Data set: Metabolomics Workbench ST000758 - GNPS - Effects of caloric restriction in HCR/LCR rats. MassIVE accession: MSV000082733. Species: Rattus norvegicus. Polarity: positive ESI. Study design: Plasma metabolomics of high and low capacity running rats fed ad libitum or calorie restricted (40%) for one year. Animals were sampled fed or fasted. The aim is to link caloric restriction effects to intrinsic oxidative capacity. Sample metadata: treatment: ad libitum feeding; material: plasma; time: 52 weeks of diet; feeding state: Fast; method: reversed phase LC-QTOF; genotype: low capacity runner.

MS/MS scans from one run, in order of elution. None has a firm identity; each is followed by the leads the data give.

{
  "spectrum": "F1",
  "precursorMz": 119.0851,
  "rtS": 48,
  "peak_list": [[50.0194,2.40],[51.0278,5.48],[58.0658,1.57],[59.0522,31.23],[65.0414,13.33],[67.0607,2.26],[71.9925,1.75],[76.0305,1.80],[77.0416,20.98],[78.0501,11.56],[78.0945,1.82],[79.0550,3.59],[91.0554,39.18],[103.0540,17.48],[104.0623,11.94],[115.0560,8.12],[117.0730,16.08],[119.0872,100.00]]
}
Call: Precursor loses C2H4 to 91.0554. Fragments with one fitting formula: 103.0540 C8H7+, 91.0554 C7H7+. Often a marker: 91.0554 (benzyl or tropylium); isomers are possible.

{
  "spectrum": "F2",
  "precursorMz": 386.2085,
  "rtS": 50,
  "peak_list": [[83.0505,9.43],[175.0142,6.46,"C6H8O4P+"],[257.0567,12.24,"C11H14O5P+"],[313.1190,100.00,"C15H22O5P+ (loss of C4H11N)"],[369.1816,94.24,"C19H30O5P+ (loss of NH3)"],[386.2077,15.27,"precursor"]]
}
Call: Ion formula probably C19H33NO5P+.

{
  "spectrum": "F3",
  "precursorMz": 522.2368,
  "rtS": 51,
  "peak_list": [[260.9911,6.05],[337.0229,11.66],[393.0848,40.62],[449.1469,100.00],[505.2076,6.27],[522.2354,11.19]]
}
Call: Candidate ion formulas, none certain: C23H40NO10S+ (100% of fragment height).

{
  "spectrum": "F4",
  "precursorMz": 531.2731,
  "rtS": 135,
  "peak_list": [[119.0864,46.26,"C9H11+"],[133.0655,8.83,"C9H9O+"],[235.1478,2.87,"C18H19+"],[263.1273,3.67,"C15H19O4+"],[307.1164,3.59,"C16H19O6+"],[341.3065,3.13],[342.3088,10.98],[348.3169,3.31],[397.1993,7.63,"C24H29O5+"],[411.1777,6.16,"C24H27O6+"],[471.3098,1.97],[472.3079,26.49],[531.2721,100.00,"precursor"]]
}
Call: Ion formula probably C33H39O6+. This ion alone may not settle the call.

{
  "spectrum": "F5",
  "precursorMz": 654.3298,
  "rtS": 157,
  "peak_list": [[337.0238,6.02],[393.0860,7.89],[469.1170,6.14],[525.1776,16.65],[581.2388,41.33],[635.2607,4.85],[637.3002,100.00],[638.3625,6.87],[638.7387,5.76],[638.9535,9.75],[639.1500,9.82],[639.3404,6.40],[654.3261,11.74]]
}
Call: Ion formula probably C33H54NO8P2+. The call may need more than this one scan.

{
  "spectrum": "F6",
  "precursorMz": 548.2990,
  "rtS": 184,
  "peak_list": [[119.0863,38.09,"C9H11+"],[133.0653,7.64,"C9H9O+"],[263.1273,12.10,"C15H19O4+"],[307.1171,4.54,"C16H19O6+"],[397.1976,12.15],[411.1786,6.83,"C24H27O6+"],[531.2722,100.00,"C33H39O6+ (loss of NH3)"]]
}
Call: C33H42NO6+; most likely C33H38O6 as [M+NH4]+. No structure assigned.

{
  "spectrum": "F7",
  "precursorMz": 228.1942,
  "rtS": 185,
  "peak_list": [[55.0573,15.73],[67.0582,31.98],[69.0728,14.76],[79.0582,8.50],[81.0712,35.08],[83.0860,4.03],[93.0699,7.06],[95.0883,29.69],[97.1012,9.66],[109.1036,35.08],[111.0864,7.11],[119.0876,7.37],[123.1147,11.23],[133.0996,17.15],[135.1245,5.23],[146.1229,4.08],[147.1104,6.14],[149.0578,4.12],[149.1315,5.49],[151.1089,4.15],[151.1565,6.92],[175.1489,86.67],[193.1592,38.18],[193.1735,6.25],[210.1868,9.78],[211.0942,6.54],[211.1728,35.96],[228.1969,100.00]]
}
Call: The ion is C13H26NO2+. This scan alone may not settle the call.

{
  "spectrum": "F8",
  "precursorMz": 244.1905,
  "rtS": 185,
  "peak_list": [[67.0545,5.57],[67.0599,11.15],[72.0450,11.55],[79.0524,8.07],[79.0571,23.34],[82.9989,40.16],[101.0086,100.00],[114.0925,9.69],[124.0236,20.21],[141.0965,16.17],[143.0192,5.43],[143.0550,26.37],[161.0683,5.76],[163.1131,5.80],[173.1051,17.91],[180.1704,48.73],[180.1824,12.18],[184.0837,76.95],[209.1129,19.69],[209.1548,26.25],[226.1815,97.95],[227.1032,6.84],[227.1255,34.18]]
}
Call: The ion is C13H26NO3+. This scan alone may not settle the call. Some main peaks are unassigned, so the spectrum may be mixed.

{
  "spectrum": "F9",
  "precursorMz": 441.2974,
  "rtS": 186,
  "peak_list": [[139.0732,4.69],[172.9435,6.53],[184.0744,9.44],[195.1366,11.10,"C12H19O2+"],[214.9534,8.74],[260.9471,4.81],[301.1813,5.17,"C19H25O3+"],[321.2115,7.12],[323.2236,35.22,"C19H31O4+"],[341.2299,5.51],[381.2390,11.64],[385.2390,100.00,"C24H33O4+ (loss of C4H8)"],[406.2438,8.01],[413.3254,8.08],[424.2426,15.35],[424.3763,15.35],[441.2959,44.89,"precursor"]]
}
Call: Ion formula probably C28H41O4+. This ion alone may not settle the call.

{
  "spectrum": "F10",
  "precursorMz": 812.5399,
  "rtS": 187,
  "peak_list": [[184.0721,10.95],[666.4739,0.64],[692.5055,0.84],[776.4795,0.89],[776.5159,3.26],[794.5273,14.31,"C42H78NNaO9P+ (loss of H2O)"],[812.5391,100.00,"precursor"]]
}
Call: Ion formula probably C42H80NNaO10P+. This ion alone may not settle the call.

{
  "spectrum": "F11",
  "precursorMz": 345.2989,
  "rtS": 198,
  "peak_list": [[57.0719,9.14],[71.0873,6.54],[81.0707,4.28,"C6H9+"],[83.0863,5.78,"C6H11+"],[123.1207,4.58],[253.2553,27.37],[271.2632,8.16,"C17H35O2+ (loss of C3H6O2)"],[327.2200,4.48],[327.2893,100.00,"C20H39O3+ (loss of H2O)"],[328.0803,43.60],[345.2981,18.25,"precursor"]]
}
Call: Tentatively the lipid MG 17:0 (C20H40O4, [M+H]+). This scan alone may not settle the call.

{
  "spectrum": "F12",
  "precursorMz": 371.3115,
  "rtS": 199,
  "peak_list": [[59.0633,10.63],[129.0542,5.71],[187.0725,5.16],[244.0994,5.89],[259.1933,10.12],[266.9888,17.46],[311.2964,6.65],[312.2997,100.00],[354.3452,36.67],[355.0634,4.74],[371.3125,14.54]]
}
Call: Ion formula probably C22H43O4+. This scan alone may not settle the call.

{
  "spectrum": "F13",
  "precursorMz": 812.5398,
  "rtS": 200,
  "peak_list": [[184.0730,10.94,"C5H15NO4P+"],[629.4635,1.11],[690.4959,0.70],[753.4569,2.60],[776.5046,0.75],[777.4140,2.12],[794.5290,15.58,"C44H77NO9P+ (loss of H2O)"],[812.5381,100.00,"precursor"]]
}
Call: Likely the lipid PC 36:5;O2 (C44H78NO10P, [M+H]+).

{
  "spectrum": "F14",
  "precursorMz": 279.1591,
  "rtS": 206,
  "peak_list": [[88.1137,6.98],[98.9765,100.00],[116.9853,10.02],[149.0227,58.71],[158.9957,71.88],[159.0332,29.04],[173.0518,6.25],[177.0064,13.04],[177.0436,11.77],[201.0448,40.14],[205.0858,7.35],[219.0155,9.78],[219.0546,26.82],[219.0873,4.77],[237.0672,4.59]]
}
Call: Probably not a sample metabolite as such: calcium adduct ion, CaC10H27N2O4+.

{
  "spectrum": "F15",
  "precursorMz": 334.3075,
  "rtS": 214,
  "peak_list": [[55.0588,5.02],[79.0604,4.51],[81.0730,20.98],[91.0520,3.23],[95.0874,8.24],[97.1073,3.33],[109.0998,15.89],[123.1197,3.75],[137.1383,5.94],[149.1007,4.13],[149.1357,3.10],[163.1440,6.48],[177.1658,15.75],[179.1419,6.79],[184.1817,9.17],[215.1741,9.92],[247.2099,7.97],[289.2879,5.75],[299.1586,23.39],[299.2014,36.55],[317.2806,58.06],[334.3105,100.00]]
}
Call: Ion formula probably C22H40NO+. This scan alone may not settle the call.

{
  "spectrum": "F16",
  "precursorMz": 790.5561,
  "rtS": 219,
  "peak_list": [[184.0729,15.17,"C5H15NO4P+"],[650.4285,1.07],[690.4651,2.20,"C40H67O7P+•"],[772.5427,14.83],[787.9954,0.71],[790.5529,100.00,"precursor"]]
}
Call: The ion is C42H81NO10P+. Likely class: Glycerophospholipids. This scan alone may not settle the call.

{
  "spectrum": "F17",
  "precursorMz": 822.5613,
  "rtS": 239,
  "peak_list": [[184.0729,24.22,"C5H15NO4P+"],[804.5479,100.00,"C46H79NO8P+ (loss of H2O)"],[822.5584,95.61,"precursor"]]
}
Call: C46H81NO9P+; most likely C46H80NO9P as [M+H]+. No structure assigned. Likely class: Glycerophospholipids.

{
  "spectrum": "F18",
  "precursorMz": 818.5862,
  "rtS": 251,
  "peak_list": [[184.0722,12.02,"C5H15NO4P+"],[635.4521,1.08],[759.4533,0.82],[800.5749,19.58,"C44H83NO9P+ (loss of H2O)"],[818.5847,100.00,"precursor"]]
}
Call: C44H85NO10P+; most likely C44H84NO10P as [M+H]+. No structure assigned. Likely class: Glycerophospholipids. This scan alone may not settle the call.

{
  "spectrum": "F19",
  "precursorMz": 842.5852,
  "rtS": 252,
  "peak_list": [[184.0731,22.72,"C5H15NO4P+"],[674.4359,16.20,"C35H65NO9P+"],[806.5640,73.88,"C46H81NO8P+ (loss of 2 H2O)"],[824.5746,100.00,"C46H83NO9P+ (loss of H2O)"],[842.5835,73.39,"precursor"]]
}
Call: Likely the lipid PC 38:4;O2 (C46H84NO10P, [M+H]+). This ion alone may not settle the call.
